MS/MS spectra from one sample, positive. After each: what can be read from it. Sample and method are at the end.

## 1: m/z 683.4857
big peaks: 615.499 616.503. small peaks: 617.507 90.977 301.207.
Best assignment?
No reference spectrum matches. Ranked ion formulas (unconfirmed): C39H72O5PS+, score 0.09. Observed at 11.8 min.

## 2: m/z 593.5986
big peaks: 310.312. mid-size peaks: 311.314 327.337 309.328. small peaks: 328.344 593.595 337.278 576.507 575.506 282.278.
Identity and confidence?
[M+H]+ of C38H76N2O2; probably CCCCCCCCCCCCCCCCCC(=O)NCCNC(=O)CCCCCCCCCCCCCCCCC or a near isomer. Observed at 11.9 min.
Assigned peaks: m/z 309.328 C20H41N2+; m/z 310.312 C20H40NO+; m/z 327.337 C20H43N2O+; m/z 593.595 C38H77N2O2+ precursor
Structure candidates for C38H76N2O2 [M+H]+, most likely first: CCCCCCCCCCCCCCCCCC(=O)NCCNC(=O)CCCCCCCCCCCCCCCCC: 0.75; something else: 0.25

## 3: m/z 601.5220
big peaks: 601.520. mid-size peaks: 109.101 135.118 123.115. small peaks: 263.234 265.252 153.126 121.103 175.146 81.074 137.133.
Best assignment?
Composition C39H69O4+; not identified further. This scan alone may not settle the call. Observed at 11.9 min.

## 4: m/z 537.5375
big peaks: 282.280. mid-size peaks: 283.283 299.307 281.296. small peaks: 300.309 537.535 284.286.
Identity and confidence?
[M+H]+ of C34H68N2O2; a weak lead is N-[2-(hexadecanoylamino)ethyl]hexadecanamide, CCCCCCCCCCCCCCCC(=O)NCCNC(=O)CCCCCCCCCCCCCCC or something close to it. Observed at 12.0 min.
Assigned peaks: m/z 281.296 C18H37N2+; m/z 282.280 C18H36NO+; m/z 299.307 C18H39N2O+; m/z 537.535 C34H69N2O2+ precursor
Structure candidates for C34H68N2O2 [M+H]+, most likely first: N-[2-(hexadecanoylamino)ethyl]hexadecanamide, CCCCCCCCCCCCCCCC(=O)NCCNC(=O)CCCCCCCCCCCCCCC: 0.68; something else: 0.32

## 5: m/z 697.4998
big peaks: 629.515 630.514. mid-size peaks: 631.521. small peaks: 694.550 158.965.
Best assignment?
Reads as inorganic or metal-containing ion. Observed at 12.2 min.

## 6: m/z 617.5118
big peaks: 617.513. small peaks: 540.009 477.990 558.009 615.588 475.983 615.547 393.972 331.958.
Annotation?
Reads as inorganic or metal-containing ion. This scan alone may not settle the call. Observed at 12.5 min.

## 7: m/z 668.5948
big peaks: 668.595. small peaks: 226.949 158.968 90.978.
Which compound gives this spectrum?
Reads as inorganic or metal-containing ion. Observed at 13.0 min.

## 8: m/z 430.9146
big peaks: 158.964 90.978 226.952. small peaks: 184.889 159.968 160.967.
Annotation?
Probably not a sample metabolite as such: salt cluster ion, C6H6O12Na7+. Observed at 13.2 min.

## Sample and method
Source given for the study: food metagenome
Instrument: maXis
Preparation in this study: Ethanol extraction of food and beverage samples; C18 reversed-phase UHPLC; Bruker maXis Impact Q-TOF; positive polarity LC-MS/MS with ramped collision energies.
Material: food and beverage
Extract: ethanol
Method: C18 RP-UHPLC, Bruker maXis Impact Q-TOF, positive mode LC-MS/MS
Study: Global Foodomics dataset 3500
MassIVE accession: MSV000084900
